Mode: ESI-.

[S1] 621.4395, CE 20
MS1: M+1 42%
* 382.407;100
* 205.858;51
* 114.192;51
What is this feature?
Ion formula C36H61O8-; adduct and structure open. A better scan would help confirm this. Much of the strong signal is not assigned to this ion. Elutes at 3.4 min.

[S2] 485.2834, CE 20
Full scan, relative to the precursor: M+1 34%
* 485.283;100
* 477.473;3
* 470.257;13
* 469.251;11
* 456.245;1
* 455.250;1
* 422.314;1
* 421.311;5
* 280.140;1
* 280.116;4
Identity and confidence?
Tentatively CC(C)(C)c1cc2c(c(C(C)(C)C)c1)OP(=O)(O)Oc1c(cc(C(C)(C)C)cc1C(C)(C)C)C2 (C29H43O4P, [M-H]-). A better scan would help confirm this. Confidence 0.58. Elutes at 1.8 min.
Ranked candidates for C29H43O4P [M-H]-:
0.58 CC(C)(C)c1cc2c(c(C(C)(C)C)c1)OP(=O)(O)Oc1c(cc(C(C)(C)C)cc1C(C)(C)C)C2
0.42 other
Peak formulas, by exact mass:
469.251 = C28H38O4P- (loss of CH4)
470.257 = C28H39O4P-•
485.283 = C29H42O4P- precursor

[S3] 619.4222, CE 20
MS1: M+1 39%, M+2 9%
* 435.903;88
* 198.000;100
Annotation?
Ion formula C36H59O8-; adduct and structure open. A better scan would help confirm this. Much of the strong signal is not assigned to this ion. Elutes at 3.1 min.

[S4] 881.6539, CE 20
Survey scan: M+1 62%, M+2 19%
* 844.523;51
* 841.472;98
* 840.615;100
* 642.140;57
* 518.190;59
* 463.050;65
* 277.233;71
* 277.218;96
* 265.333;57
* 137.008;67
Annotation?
Best ion formula, uncertain: C54H89O9-. A better scan would help confirm this. Elutes at 5.7 min.

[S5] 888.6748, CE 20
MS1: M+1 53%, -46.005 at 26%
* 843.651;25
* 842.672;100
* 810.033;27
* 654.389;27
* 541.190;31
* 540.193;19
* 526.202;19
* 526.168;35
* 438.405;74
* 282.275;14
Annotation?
Best ion formula, uncertain: C49H95NO10P-. Elutes at 5.3 min.

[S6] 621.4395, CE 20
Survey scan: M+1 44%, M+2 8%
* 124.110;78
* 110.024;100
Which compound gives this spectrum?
Ion formula C36H61O8-; adduct and structure open. A better scan would help confirm this. Elutes at 3.4 min.

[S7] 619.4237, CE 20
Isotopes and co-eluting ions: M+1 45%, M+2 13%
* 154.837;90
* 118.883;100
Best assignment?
Best ion formula, uncertain: C36H59O8-. A better scan would help confirm this. Much of the strong signal is not assigned to this ion. Elutes at 3.2 min.

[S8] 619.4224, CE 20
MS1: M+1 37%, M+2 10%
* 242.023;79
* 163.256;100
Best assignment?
Best ion formula, uncertain: C36H59O8-. A better scan would help confirm this. Much of the strong signal is not assigned to this ion. Elutes at 3.2 min.

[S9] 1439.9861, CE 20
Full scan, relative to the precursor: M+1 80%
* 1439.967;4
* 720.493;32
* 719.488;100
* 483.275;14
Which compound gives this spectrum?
Ion formula C76H145O20P2-; adduct and structure open. This ion alone may not settle the call. Much of the strong signal is not assigned to this ion. Elutes at 3.9 min.

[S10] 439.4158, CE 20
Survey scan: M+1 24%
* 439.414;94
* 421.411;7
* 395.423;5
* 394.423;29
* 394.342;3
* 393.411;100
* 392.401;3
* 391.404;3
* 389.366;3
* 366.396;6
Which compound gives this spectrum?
Ion formula C28H55O3-; adduct and structure open. Likely class: Fatty Acyls. A better scan would help confirm this. Confidence 0.98. Elutes at 4.9 min.
Peak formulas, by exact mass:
393.411 = C27H53O- (loss of CH2O2)
439.414 = C28H55O3- precursor

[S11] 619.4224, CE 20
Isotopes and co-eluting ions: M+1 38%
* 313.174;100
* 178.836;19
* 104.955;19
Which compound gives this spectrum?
Ion formula C36H59O8-; adduct and structure open. A better scan would help confirm this. Much of the strong signal is not assigned to this ion. Elutes at 3.1 min.

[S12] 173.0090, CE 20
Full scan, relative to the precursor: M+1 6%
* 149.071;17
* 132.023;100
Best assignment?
Best ion formula, uncertain: C6H5O6-. A better scan would help confirm this. Much of the strong signal is not assigned to this ion. Elutes at 0.3 min.

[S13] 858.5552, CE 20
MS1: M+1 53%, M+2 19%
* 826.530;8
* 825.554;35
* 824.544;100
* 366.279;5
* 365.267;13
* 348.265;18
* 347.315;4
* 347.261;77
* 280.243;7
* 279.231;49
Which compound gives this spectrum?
Best ion formula, uncertain: C45H81NO12P-. A better scan would help confirm this. Elutes at 3.1 min.

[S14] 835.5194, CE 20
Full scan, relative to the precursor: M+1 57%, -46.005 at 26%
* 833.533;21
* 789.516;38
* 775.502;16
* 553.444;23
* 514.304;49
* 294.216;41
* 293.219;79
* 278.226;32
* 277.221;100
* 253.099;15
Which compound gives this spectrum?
Best ion formula, uncertain: C46H76O11P-. Much of the strong signal is not assigned to this ion. Elutes at 3.0 min.

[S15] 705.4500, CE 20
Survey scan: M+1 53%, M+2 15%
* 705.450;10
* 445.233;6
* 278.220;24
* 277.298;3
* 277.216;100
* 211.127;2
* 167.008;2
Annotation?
Likely CCC=CCC=CCC=CCCCCCCCC(=O)OCC(COP(=O)(O)OC)OC(=O)CCCCCCCC=CCC=CCC=CCC or a close isomer (C40H67O8P, [M-H]-). Confidence 0.73. Elutes at 3.5 min.
Ranked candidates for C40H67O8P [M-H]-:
0.73 CCC=CCC=CCC=CCCCCCCCC(=O)OCC(COP(=O)(O)OC)OC(=O)CCCCCCCC=CCC=CCC=CCC
0.04 CCC=CCC=CCC=CCC=CCCCCCCC(=O)OC(COC(=O)CCCCCCCC=CCC=CCCC)COP(=O)(O)OC
0.23 other
Peak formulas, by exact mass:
277.216 = C18H29O2-
705.450 = C40H66O8P- precursor

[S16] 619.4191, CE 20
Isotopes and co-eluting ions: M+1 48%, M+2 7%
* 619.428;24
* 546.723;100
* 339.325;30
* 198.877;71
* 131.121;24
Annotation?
Best ion formula, uncertain: C36H59O8-. A better scan would help confirm this. Much of the strong signal is not assigned to this ion. Elutes at 3.3 min.

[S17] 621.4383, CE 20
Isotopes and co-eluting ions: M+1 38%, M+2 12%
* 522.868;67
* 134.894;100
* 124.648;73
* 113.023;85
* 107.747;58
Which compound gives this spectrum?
Ion formula C36H61O8-; adduct and structure open. A better scan would help confirm this. Much of the strong signal is not assigned to this ion. Elutes at 3.4 min.

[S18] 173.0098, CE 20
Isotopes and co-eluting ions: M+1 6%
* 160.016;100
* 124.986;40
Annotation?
Best ion formula, uncertain: C6H5O6-. A better scan would help confirm this. Much of the strong signal is not assigned to this ion. Elutes at 0.3 min.

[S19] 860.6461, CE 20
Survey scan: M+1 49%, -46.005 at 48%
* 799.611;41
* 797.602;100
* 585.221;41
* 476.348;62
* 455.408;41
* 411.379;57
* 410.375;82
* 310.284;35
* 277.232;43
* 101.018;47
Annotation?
Best ion formula, uncertain: C47H90NO12-. A better scan would help confirm this. Elutes at 4.9 min.

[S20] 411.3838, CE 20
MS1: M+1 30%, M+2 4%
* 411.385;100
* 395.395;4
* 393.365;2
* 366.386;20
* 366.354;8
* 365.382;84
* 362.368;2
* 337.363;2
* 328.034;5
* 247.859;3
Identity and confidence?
Ion formula C26H51O3-; adduct and structure open. A better scan would help confirm this. Confidence 0.97. Elutes at 4.4 min.
Peak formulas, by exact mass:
365.382 = C25H49O- (loss of CH2O2)
411.385 = C26H51O3- precursor

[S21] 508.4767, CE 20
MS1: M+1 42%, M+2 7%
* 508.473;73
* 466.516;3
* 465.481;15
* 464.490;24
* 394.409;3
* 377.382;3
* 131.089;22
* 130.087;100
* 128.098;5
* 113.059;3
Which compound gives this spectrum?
Candidate ion formulas, none certain: C32H62NO3- 0.51. If right, neutral C32H63NO3, [M-H]-. Elutes at 4.9 min.

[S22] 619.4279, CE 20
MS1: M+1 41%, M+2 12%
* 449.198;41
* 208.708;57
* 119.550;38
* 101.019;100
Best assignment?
Ion formula C36H59O8-; adduct and structure open. A better scan would help confirm this. Much of the strong signal is not assigned to this ion. Elutes at 3.1 min.

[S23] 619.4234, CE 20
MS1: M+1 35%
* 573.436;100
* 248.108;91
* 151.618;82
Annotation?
Best ion formula, uncertain: C36H59O8-. A better scan would help confirm this. Much of the strong signal is not assigned to this ion. Elutes at 3.2 min.

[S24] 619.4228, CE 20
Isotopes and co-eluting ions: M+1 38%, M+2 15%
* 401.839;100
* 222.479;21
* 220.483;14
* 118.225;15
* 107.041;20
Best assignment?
Best ion formula, uncertain: C36H59O8-. A better scan would help confirm this. Much of the strong signal is not assigned to this ion. Elutes at 3.3 min.

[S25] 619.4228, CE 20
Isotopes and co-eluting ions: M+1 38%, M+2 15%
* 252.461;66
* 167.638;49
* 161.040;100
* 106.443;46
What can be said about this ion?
Best ion formula, uncertain: C36H59O8-. A better scan would help confirm this. Much of the strong signal is not assigned to this ion. Elutes at 3.3 min.

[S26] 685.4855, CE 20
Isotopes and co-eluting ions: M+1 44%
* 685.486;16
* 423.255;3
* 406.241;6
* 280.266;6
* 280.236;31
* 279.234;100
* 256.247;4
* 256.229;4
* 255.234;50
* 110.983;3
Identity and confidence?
Tentatively CCCCCCCC=CCCCCCCCC(=O)OCC(COP(=O)(O)OC)OC(=O)CCCCCCCC=CCCCCCCC or a related isomer (C38H71O8P, [M-H]-). Confidence 0.53. Elutes at 4.1 min.
Ranked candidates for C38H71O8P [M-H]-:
0.13 CCCCCC=CCC=CCCCCCCCC(=O)OCC(COP(=O)(O)OC)OC(=O)CCCCCCCCCCCCCCC (in silico)
0.11 CCCCCCC=CCCCCCCCC(=O)OCC(COP(=O)(O)OC)OC(=O)CCCCCCCC=CCCCCCCCC
0.04 CCCCCCCC=CCCCCCCCC(=O)OCC(COP(=O)(O)OC)OC(=O)CCCCCCCC=CCCCCCCC
0.72 other
Peak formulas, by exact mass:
255.234 = C16H31O2-
279.234 = C18H31O2-
685.486 = C38H70O8P- precursor

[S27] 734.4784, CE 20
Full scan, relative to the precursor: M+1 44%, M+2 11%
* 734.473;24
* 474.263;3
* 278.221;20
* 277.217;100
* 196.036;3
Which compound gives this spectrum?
Probably PE 36:6, C41H70NO8P, as [M-H]-. Confidence 0.87. Elutes at 3.6 min.
Peak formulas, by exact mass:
277.217 = C18H29O2-
734.473 = C41H69NO8P- precursor

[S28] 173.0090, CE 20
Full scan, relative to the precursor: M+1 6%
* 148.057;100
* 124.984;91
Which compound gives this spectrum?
Best ion formula, uncertain: C6H5O6-. A better scan would help confirm this. Much of the strong signal is not assigned to this ion. Elutes at 0.3 min.

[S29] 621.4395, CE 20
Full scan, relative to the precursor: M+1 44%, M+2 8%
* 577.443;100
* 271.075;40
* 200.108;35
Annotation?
Ion formula C36H61O8-; adduct and structure open. A better scan would help confirm this. Elutes at 3.4 min.

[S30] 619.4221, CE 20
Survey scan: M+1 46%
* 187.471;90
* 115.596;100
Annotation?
Best ion formula, uncertain: C36H59O8-. A better scan would help confirm this. Much of the strong signal is not assigned to this ion. Elutes at 3.2 min.

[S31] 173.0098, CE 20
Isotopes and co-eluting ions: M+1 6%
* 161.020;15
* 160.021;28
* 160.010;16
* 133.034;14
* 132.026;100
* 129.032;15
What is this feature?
Ion formula C6H5O6-; adduct and structure open. Much of the strong signal is not assigned to this ion. Elutes at 0.3 min.

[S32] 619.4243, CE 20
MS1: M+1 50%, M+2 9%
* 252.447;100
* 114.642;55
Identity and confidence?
Ion formula C36H59O8-; adduct and structure open. A better scan would help confirm this. Much of the strong signal is not assigned to this ion. Elutes at 3.3 min.

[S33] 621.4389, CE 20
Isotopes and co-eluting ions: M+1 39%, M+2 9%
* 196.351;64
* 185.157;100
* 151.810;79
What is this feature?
Ion formula C36H61O8-; adduct and structure open. A better scan would help confirm this. Much of the strong signal is not assigned to this ion. Elutes at 3.4 min.

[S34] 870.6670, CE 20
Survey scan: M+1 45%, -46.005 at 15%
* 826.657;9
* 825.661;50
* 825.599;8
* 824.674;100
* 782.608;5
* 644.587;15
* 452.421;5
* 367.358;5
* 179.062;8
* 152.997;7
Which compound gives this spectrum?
Best ion formula, uncertain: C49H92NO11-. Elutes at 5.5 min.

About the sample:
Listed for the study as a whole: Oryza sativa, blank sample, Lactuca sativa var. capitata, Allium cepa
Instrument: Waters Xevo G2 Q-Tof
Sample: tissue: leaf, stem; growth med: soil (promix and vermiculite); organism: Cucumis melo
Data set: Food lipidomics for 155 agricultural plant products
